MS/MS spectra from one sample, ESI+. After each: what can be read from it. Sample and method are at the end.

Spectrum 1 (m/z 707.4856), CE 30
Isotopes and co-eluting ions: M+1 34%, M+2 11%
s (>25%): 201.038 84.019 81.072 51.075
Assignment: Ion formula probably C39H72KO8+. This ion alone may not settle the call. Much of the strong signal is not assigned to this ion. It comes off at 2156 s.

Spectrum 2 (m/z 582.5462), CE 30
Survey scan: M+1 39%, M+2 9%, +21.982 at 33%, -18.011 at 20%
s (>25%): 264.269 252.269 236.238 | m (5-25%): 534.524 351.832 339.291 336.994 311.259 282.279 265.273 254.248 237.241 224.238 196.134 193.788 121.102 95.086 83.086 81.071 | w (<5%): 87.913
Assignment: Ion C36H72NO4+, likely [M+H]+ of C36H71NO4; structure open. Class: Sphingolipids. Confidence 0.97. It comes off at 2137 s.
Peak assignments: 81.071: C6H9+; 83.086: C6H11+; 95.086: C7H11+; 121.102: C9H13+; 196.134: C11H18NO2+; 224.238: C15H30N+; 236.238: C16H30N+; 252.269: C17H34N+; 254.248: C16H32NO+; 264.269: C18H34N+; 282.279: C18H36NO+; 311.259: C19H35O3+; 339.291: C21H39O3+

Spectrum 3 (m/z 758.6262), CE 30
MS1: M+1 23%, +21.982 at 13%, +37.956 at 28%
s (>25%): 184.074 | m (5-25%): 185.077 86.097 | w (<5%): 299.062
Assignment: Likely the lipid SM 38:2;O2 (C43H85N2O6P, [M+H]+). The selected precursor is its M+1 isotope peak. Confidence 0.83. It comes off at 2145 s.

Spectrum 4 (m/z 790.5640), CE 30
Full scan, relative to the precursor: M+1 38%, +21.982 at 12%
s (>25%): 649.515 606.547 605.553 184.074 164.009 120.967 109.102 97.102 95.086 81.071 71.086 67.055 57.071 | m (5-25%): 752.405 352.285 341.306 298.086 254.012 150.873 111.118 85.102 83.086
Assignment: No formula scored well. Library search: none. It comes off at 2141 s.

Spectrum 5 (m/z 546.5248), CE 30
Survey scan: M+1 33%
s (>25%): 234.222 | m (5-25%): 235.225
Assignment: Composition C36H68NO2+; not identified further. A better scan would help confirm this. Confidence 0.93. It comes off at 2166 s.
Peak assignments: 234.222: C16H28N+

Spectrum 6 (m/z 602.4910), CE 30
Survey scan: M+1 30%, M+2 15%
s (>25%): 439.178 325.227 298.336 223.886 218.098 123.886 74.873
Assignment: Ion formula probably C36H69KNO3+. This ion alone may not settle the call. Much of the strong signal is not assigned to this ion. It comes off at 2167 s.

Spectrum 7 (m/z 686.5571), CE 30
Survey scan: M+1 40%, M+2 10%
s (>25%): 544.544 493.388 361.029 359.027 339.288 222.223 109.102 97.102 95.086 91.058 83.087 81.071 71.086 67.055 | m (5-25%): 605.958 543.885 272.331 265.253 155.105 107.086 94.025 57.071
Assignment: Ion formula probably C39H76NO8+. Confidence 0.71. It comes off at 2155 s.
Peak assignments: 57.071: C4H9+; 67.055: C5H7+; 71.086: C5H11+; 81.071: C6H9+; 83.087: C6H11+; 95.086: C7H11+; 97.102: C7H13+; 107.086: C8H11+; 109.102: C8H13+; 222.223: C15H28N+; 265.253: C18H33O+

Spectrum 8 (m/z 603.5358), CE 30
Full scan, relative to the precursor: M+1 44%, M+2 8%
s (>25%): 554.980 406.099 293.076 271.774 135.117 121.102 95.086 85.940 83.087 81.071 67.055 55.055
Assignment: Ion C39H71O4+, likely [M+H-H2O]+ of C39H72O5; structure open. A better scan would help confirm this. Confidence 0.88. It comes off at 2133 s.
Peak assignments: 55.055: C4H7+; 67.055: C5H7+; 81.071: C6H9+; 83.087: C6H11+; 95.086: C7H11+; 121.102: C9H13+; 135.117: C10H15+

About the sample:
Organism listed for the study: Reticulitermes speratus
Instrument: Q Exactive
This injection: isolate: SQMC_MT552; organism: Reticulitermes speratus; sex: female; tissue: Secondary queen midgut content
